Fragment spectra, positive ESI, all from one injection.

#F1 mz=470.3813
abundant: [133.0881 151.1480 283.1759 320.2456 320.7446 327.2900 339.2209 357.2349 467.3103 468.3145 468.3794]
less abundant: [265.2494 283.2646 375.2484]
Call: Fragments with one fitting formula: 151.1480 C11H19+. Eluted at 383 s.

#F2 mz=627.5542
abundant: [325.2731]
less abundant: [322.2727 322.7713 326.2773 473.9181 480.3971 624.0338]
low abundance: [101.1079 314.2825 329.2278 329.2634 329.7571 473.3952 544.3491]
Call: Best ion formula, uncertain: C38H75O6+. A better scan would help confirm this. Eluted at 396 s.
Assigned peaks: 325.2731 = C20H37O3+

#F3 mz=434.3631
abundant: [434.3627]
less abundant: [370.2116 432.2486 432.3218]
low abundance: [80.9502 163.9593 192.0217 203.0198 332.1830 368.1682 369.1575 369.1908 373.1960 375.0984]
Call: Best ion formula, uncertain: C27H48NO3+. Eluted at 447 s.

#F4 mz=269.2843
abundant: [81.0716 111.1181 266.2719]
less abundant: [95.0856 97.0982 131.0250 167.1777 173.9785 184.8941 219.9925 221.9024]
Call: Best ion formula, uncertain: C18H37O+. A better scan would help confirm this. Some main peaks are unassigned, so the spectrum may be mixed. Eluted at 477 s.

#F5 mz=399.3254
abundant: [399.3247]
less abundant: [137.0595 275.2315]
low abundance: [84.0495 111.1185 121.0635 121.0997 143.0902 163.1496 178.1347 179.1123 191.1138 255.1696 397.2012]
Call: Best ion formula, uncertain: C27H43O2+. A better scan would help confirm this. Eluted at 482 s.

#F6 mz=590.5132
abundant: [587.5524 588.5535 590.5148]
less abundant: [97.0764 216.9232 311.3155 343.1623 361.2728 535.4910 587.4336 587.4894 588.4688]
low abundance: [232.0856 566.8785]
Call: Composition C35H69NNaO4+; not identified further. This ion alone may not settle the call. Some main peaks are unassigned, so the spectrum may be mixed. Eluted at 559 s.

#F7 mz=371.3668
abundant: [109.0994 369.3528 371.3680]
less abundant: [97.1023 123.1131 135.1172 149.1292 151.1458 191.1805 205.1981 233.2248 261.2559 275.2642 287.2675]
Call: Composition C27H47+; not identified further. A better scan would help confirm this. Eluted at 581 s.

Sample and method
Source: Homo sapiens
Instrument: impact
Time: day 24
Material: feces
Clinical group: healthy
Method: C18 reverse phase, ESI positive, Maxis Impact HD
Extract: ethanol-water (9:1)
Project: Malawi Legume Study
Repository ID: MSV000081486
